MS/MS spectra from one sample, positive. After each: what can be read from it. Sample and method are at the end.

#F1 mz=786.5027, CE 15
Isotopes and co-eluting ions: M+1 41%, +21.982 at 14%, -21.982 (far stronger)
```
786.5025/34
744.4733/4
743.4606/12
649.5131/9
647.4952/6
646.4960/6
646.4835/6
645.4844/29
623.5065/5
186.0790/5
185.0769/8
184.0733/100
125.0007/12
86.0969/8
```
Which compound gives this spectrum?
Ion formula probably C43H74NNaO8P+. RT = 8.5 min.
Peak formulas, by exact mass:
  m/z 86.0969 C5H12N+
  m/z 184.0733 C9H12O4+•
  m/z 646.4960 C37H70NNaO4P+
  m/z 786.5025 precursor

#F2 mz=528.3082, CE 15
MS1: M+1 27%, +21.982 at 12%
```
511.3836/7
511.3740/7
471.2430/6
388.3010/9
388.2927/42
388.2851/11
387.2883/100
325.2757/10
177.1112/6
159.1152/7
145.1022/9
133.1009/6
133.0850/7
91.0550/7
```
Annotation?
Ion formula probably C27H47NO7P+. A better scan would help confirm this. RT = 8.7 min

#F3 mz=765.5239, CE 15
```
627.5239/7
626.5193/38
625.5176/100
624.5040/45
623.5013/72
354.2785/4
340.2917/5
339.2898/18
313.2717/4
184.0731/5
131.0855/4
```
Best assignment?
Composition C43H75NO8P+; not identified further. Class: Glycerophospholipids. What was isolated is the M+1 isotope of that ion. RT = 9.9 min

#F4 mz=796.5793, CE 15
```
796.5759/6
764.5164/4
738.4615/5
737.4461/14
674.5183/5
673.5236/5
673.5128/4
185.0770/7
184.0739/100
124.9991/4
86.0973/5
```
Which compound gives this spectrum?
Ion C45H83NO8P+, likely [M+H]+ of C45H82NO8P; structure open. Class: Glycerophospholipids. The spectrum may be mixed. RT = 10.5 min.
Peak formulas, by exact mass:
  m/z 86.0973 C5H12N+
  m/z 184.0739 C5H15NO4P+

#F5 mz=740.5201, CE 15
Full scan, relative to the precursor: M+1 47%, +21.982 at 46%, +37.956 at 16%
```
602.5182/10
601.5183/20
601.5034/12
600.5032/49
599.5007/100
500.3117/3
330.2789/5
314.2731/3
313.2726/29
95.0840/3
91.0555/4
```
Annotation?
A weak lead: PE 36:4, C41H74NO8P, [M+H]+. RT = 11.1 min.
Peak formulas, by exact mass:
  m/z 602.5182 C38H68NO4+

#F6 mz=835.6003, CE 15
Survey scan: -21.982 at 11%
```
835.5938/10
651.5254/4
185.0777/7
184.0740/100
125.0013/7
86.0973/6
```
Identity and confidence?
A weak lead: PC 40:6, C48H84NO8P, [M+H]+. What was isolated is the M+1 isotope of that ion. RT = 11.4 min

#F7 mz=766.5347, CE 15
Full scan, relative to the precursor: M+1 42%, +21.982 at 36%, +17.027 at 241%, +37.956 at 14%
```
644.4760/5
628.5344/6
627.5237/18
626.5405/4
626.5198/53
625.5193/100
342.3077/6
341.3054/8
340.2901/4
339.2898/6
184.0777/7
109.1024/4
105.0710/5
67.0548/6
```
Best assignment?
Ion formula probably C43H77NO8P+. RT = 12.1 min

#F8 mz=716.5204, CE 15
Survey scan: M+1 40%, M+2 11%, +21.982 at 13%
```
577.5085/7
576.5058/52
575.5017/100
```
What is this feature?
Composition C39H75NO8P+; not identified further. RT = 13.5 min

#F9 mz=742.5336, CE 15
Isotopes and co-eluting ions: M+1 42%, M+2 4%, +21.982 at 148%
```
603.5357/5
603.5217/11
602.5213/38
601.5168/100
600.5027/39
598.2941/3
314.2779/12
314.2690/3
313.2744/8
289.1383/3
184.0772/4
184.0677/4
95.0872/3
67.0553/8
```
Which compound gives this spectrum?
Likely the lipid PE 36:3 (C41H76NO8P, [M+H]+). A better scan would help confirm this. RT = 13.7 min.
Peak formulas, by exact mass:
  m/z 67.0553 C5H7+
  m/z 184.0772 C12H10NO+
  m/z 313.2744 C19H37O3+
  m/z 600.5027 C38H66NO4+
  m/z 603.5357 C39H71O4+

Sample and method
Instrument: Waters SYNAPT G2-S
